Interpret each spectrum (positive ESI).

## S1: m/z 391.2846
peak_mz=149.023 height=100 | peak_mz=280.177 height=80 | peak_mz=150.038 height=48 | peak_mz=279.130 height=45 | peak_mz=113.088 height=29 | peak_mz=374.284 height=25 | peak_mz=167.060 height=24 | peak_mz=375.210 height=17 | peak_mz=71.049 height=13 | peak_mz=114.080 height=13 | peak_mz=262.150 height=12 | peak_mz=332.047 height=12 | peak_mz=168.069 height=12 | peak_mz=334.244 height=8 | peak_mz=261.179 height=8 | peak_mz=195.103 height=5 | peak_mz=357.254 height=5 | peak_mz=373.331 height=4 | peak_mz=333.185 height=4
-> Best ion formula, uncertain: C24H39O4+. Much of the strong signal is not assigned to this ion. RT = 2037 s

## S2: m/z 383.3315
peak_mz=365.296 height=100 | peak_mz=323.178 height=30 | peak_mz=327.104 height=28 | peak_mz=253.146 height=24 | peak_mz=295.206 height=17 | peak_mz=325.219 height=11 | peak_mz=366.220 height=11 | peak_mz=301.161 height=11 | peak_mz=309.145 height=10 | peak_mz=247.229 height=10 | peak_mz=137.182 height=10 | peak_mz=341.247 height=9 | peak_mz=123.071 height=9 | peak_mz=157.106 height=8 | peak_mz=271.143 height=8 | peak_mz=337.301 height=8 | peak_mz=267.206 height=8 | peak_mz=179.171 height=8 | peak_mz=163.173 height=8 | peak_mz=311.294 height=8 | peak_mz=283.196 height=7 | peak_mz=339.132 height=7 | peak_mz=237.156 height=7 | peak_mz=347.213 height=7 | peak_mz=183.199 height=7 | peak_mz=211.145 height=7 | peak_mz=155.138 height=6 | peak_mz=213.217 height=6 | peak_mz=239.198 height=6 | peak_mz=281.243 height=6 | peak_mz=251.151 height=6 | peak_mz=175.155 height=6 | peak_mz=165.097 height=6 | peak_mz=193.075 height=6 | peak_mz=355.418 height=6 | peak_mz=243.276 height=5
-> Best ion formula, uncertain: C27H43O+. A better scan would help confirm this. Much of the strong signal is not assigned to this ion. RT = 2034 s

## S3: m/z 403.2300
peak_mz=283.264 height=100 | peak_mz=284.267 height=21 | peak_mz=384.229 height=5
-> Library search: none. Candidate ion formulas, none certain: C24H35O3S+ (score 0.33, explains 52%). RT = 2002 s

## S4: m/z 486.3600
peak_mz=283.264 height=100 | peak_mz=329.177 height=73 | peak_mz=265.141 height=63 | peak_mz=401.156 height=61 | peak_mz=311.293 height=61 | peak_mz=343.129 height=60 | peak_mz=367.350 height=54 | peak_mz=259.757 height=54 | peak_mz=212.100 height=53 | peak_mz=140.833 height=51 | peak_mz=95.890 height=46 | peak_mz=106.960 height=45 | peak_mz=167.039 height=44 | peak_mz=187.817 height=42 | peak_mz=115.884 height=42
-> Best ion formula, uncertain: C30H48NO4+. A better scan would help confirm this. RT = 2027 s

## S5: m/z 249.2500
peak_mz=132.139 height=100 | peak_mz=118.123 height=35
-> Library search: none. No confident formula. RT = 2039 s

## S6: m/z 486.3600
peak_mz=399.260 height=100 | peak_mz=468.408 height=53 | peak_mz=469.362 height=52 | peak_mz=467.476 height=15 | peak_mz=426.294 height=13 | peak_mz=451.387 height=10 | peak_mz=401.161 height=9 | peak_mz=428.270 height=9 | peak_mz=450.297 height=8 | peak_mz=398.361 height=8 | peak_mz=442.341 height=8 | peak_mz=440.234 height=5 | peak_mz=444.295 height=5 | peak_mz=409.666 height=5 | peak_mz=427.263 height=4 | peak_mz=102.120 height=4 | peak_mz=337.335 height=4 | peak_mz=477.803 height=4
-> Best ion formula, uncertain: C30H48NO4+. A better scan would help confirm this. Much of the strong signal is not assigned to this ion. RT = 2018 s

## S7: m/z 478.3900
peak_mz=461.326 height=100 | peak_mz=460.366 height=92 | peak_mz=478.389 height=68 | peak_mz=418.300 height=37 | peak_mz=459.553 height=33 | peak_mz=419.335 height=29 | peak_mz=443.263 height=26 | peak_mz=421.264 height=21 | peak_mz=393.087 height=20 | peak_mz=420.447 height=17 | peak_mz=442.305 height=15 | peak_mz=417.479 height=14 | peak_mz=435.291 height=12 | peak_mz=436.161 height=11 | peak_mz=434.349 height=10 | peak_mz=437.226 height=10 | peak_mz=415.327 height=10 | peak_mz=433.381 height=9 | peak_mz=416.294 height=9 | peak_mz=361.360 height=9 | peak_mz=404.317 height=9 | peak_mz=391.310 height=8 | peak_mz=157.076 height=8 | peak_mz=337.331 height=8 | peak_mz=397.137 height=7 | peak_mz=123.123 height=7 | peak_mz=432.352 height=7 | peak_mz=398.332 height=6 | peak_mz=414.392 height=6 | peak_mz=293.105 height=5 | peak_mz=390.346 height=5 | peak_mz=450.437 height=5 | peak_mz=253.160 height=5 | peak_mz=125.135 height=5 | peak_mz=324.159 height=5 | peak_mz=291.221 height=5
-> Best ion formula, uncertain: C29H52NO4+. A better scan would help confirm this. Much of the strong signal is not assigned to this ion. RT = 1999 s

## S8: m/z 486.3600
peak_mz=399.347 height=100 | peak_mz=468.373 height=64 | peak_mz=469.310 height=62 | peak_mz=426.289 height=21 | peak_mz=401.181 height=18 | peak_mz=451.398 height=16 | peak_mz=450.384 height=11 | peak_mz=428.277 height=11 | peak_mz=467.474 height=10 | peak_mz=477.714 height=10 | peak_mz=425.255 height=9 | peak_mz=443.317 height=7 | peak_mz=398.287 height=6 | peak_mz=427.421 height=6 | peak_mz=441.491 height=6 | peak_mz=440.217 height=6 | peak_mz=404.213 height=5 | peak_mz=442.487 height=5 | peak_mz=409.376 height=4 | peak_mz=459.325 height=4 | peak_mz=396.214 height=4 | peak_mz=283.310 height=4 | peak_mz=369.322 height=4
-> Best ion formula, uncertain: C30H48NO4+. A better scan would help confirm this. RT = 2028 s

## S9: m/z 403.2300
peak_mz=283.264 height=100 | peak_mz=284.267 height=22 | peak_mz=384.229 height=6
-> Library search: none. Candidate ion formulas, none certain: C24H35O3S+ (score 0.36, explains 50%). RT = 2030 s

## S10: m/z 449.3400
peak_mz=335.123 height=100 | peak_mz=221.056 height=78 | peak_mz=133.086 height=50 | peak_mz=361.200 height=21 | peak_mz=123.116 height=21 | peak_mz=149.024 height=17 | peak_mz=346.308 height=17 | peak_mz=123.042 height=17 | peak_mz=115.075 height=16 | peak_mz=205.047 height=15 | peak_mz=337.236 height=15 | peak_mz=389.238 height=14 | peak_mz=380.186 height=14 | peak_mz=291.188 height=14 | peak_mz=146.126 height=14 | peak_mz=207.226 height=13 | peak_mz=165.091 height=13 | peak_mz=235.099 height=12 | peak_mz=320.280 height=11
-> Best ion formula, uncertain: C26H45N2O4+. A better scan would help confirm this. RT = 2006 s

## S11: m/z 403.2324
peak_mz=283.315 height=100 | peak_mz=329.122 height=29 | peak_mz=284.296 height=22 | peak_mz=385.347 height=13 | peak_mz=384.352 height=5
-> Best ion formula, uncertain: C20H35O8+. A better scan would help confirm this. Much of the strong signal is not assigned to this ion. RT = 2013 s

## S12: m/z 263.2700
peak_mz=132.139 height=100 annotation=C7H18NO+ (C7H17NO lost) | peak_mz=104.992 height=6
-> Best ion formula, uncertain: C14H35N2O2+. RT = 1995 s

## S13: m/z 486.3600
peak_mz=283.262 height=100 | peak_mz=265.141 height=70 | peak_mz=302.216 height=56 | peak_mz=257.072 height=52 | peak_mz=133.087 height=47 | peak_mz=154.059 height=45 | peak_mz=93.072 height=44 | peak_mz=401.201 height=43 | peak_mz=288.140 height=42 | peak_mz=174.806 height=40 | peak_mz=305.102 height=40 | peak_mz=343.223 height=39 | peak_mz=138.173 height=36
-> Best ion formula, uncertain: C30H48NO4+. A better scan would help confirm this. RT = 2017 s

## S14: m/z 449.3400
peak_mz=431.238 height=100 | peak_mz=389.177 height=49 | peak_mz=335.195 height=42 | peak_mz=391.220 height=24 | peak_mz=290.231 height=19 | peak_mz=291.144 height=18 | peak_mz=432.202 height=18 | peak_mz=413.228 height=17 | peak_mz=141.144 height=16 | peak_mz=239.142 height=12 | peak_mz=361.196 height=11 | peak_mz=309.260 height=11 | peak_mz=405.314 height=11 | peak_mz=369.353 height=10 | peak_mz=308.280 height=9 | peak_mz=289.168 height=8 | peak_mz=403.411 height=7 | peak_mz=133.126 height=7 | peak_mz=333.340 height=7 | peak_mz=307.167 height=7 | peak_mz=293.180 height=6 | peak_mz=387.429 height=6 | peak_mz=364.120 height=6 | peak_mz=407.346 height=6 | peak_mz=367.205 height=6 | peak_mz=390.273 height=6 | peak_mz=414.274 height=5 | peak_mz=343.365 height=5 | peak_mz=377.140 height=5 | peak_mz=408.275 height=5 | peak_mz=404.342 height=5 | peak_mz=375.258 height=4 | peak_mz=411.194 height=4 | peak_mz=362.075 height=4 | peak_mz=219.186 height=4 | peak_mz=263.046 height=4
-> Best ion formula, uncertain: C26H45N2O4+. A better scan would help confirm this. RT = 2007 s

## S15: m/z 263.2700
peak_mz=132.138 height=100 annotation=C7H18NO+ (C7H17NO lost) | peak_mz=104.992 height=7
-> Best ion formula, uncertain: C14H35N2O2+. RT = 2022 s

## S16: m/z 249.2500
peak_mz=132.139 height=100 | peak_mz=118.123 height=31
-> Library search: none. No confident formula. RT = 2012 s

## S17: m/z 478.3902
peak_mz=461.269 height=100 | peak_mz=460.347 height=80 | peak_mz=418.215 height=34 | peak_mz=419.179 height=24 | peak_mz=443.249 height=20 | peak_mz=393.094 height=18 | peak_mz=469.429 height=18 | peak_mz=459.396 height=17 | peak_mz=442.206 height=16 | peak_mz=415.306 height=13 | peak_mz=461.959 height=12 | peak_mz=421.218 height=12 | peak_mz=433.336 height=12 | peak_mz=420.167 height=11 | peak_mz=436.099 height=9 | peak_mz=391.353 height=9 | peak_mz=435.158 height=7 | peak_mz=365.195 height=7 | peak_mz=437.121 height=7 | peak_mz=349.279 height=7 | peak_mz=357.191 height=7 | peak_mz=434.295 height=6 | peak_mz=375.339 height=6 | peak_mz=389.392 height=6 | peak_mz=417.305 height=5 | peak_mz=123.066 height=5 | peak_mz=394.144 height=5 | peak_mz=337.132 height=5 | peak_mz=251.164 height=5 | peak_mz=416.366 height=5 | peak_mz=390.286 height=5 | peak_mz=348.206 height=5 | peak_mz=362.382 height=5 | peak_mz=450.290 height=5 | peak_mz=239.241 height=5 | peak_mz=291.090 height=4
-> Best ion formula, uncertain: C29H52NO4+. A better scan would help confirm this. Much of the strong signal is not assigned to this ion. RT = 2039 s

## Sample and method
Mass spectrometer: LTQ Velos ETD
Sample: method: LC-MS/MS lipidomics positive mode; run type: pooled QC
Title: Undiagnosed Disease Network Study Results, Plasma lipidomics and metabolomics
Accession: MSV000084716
